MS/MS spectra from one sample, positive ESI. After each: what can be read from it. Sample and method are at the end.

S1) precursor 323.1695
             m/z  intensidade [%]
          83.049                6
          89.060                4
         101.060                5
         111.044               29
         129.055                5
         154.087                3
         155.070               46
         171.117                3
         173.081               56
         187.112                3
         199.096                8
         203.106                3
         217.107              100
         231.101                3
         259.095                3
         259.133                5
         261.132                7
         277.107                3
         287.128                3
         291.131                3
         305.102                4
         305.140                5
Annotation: Fragments with one fitting formula: 173.081 C8H13O4+, 155.070 C8H11O3+, 129.055 C6H9O3+, 111.044 C6H7O2+, 83.049 C5H7O+. Observed at 4.3 min.

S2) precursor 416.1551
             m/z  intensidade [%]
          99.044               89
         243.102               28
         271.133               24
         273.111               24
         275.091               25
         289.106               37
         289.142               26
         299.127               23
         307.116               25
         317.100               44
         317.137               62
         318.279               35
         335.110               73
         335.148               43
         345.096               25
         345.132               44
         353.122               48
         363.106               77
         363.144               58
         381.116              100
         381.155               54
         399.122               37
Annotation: Fragments with one fitting formula: 99.044 C5H7O2+. Observed at 4.1 min.

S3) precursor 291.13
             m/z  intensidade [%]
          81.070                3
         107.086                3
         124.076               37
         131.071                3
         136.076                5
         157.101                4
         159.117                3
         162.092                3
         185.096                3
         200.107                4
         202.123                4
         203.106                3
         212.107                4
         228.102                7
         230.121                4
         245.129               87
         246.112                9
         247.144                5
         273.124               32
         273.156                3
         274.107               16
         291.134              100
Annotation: Fragments with one fitting formula: 136.076 C8H10NO+, 124.076 C7H10NO+. Observed at 4.1 min.

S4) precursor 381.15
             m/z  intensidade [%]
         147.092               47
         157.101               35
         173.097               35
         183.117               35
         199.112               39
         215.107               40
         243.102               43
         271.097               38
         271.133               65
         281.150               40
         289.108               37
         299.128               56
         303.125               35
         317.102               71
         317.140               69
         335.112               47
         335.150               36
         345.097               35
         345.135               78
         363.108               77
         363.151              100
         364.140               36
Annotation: Likely calcium adduct ion: CaC14H31NO6S+. Observed at 4.0 min.

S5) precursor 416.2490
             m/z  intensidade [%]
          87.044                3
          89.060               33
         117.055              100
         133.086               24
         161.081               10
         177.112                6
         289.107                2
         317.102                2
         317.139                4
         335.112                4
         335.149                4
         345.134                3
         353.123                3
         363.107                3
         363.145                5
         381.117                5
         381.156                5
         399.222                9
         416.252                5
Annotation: Fragments with one fitting formula: 161.081 C7H13O4+, 133.086 C6H13O3+, 117.055 C5H9O3+, 89.060 C4H9O2+. Commonly read as 133.086 (polyethylene glycol unit), 89.060 (polyethylene glycol unit), though other structures fit. Observed at 4.4 min.

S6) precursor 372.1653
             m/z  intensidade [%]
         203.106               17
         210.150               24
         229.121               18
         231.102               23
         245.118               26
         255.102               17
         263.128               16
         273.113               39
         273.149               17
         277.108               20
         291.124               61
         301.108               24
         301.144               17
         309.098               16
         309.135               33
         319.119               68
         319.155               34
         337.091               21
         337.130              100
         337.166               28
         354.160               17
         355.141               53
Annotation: No confident match or formula. Observed at 4.1 min.

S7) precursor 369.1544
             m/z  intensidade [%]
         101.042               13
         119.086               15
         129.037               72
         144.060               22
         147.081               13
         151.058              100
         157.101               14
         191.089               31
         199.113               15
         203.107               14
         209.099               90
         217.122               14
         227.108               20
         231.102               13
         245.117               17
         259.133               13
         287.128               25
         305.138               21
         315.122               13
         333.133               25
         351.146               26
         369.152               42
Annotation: Fragments with one fitting formula: 157.101 C12H13+, 119.086 C9H11+. Observed at 4.5 min.

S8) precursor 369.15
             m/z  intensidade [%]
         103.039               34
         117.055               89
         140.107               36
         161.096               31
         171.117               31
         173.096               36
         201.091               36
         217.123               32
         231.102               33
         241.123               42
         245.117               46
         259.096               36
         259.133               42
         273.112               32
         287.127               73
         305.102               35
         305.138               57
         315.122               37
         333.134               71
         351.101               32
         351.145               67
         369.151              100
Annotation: Likely calcium adduct ion: CaC13H31NO6S+. Observed at 4.3 min.

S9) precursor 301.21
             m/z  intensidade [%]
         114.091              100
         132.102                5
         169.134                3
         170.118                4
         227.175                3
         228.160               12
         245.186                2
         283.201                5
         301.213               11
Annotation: Fragments with one fitting formula: 132.102 C6H14NO2+. Observed at 4.4 min.

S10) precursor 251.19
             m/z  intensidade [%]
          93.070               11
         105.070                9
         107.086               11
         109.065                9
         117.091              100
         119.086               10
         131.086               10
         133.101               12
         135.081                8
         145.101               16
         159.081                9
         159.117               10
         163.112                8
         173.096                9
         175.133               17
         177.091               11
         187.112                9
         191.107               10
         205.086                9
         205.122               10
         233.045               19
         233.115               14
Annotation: No confident match or formula. Observed at 4.5 min.

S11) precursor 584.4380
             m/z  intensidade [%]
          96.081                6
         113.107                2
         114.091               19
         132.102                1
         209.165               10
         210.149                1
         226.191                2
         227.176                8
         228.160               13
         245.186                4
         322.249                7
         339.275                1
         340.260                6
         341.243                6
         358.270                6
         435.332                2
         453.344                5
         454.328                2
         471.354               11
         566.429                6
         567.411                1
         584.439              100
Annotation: Fragments with one fitting formula: 132.102 C6H14NO2+, 114.091 C6H12NO+, 113.107 C6H13N2+, 96.081 C6H10N+. Observed at 4.4 min.

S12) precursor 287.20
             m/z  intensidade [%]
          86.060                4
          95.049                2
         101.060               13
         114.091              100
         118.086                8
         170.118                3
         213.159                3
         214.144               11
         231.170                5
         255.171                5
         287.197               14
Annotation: Fragments with one fitting formula: 101.060 C5H9O2+. Observed at 4.3 min.

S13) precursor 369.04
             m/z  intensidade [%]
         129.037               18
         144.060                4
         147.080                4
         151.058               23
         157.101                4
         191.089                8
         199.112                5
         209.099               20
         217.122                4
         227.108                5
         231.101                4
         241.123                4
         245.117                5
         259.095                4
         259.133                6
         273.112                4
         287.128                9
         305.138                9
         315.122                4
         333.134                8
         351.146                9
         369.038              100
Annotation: Fragments with one fitting formula: 157.101 C12H13+. Observed at 4.6 min.

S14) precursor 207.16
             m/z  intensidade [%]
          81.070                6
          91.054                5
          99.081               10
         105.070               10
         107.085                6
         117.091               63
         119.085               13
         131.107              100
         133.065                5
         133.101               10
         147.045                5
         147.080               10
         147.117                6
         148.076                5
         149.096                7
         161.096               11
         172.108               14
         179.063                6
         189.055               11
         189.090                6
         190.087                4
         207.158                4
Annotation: Fragments with one fitting formula: 147.117 C11H15+, 133.101 C10H13+, 131.107 C7H15O2+, 117.091 C6H13O2+. Observed at 4.5 min.

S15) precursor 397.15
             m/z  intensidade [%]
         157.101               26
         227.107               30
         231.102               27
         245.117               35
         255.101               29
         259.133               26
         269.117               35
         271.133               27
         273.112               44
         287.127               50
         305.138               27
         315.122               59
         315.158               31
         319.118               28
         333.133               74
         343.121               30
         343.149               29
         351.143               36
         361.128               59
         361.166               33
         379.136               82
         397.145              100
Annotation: Fragments with one fitting formula: 157.101 C12H13+. Observed at 4.6 min.

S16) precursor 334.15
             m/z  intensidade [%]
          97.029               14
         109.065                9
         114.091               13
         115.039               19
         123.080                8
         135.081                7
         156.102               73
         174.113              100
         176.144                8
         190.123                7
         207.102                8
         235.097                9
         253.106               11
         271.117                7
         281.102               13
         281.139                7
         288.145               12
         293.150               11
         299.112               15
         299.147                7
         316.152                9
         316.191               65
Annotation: Fragments with one fitting formula: 174.113 C8H16NO3+, 156.102 C8H14NO2+, 135.081 C9H11O+, 123.080 C8H11O+, 115.039 C5H7O3+, 114.091 C6H12NO+, 109.065 C7H9O+, 97.029 C5H5O2+. Observed at 4.1 min.

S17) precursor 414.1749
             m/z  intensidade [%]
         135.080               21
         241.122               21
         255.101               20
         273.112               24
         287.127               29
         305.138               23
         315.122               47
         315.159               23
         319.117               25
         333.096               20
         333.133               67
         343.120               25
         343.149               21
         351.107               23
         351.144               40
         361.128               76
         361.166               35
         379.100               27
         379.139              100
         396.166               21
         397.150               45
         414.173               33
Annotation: Fragments with one fitting formula: 135.080 C9H11O+. Observed at 4.3 min.

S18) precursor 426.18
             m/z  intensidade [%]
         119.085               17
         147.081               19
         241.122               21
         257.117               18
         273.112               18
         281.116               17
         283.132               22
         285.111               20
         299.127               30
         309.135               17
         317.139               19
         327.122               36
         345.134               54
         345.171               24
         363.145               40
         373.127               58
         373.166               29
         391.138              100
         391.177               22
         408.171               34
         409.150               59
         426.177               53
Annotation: Fragments with one fitting formula: 119.085 C9H11+. Observed at 4.4 min.

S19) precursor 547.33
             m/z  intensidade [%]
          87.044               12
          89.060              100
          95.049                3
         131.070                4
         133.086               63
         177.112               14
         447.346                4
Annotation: Fragments with one fitting formula: 133.086 C6H13O3+, 89.060 C4H9O2+, 87.044 C4H7O2+. Commonly read as 133.086 (polyethylene glycol unit), 89.060 (polyethylene glycol unit), though other structures fit. Observed at 4.5 min.

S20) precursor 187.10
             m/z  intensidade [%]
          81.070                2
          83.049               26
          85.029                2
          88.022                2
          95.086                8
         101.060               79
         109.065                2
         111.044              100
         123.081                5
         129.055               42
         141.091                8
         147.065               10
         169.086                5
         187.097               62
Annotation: Fragments with one fitting formula: 95.086 C7H11+. Observed at 3.9 min.

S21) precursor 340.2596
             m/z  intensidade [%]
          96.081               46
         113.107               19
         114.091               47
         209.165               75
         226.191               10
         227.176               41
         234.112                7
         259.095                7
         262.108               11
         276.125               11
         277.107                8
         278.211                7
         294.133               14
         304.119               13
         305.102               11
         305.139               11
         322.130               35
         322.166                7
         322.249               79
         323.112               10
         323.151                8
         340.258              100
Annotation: Fragments with one fitting formula: 114.091 C6H12NO+, 113.107 C6H13N2+, 96.081 C6H10N+. Observed at 4.0 min.

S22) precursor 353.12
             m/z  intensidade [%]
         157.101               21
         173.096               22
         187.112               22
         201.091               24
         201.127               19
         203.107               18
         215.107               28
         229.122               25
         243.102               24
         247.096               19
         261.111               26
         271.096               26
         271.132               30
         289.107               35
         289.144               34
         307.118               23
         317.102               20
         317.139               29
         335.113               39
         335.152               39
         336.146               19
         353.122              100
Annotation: Likely calcium adduct ion: CaC15H25N2O3S+. Observed at 4.2 min.

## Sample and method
Source given for the study: environmental samples
MS platform: Q Exactive
Material: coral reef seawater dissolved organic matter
Setting: coral reef
Extract: PPL solid phase extraction
Dataset: Coral Reef DOM - HRAMP
Keywords: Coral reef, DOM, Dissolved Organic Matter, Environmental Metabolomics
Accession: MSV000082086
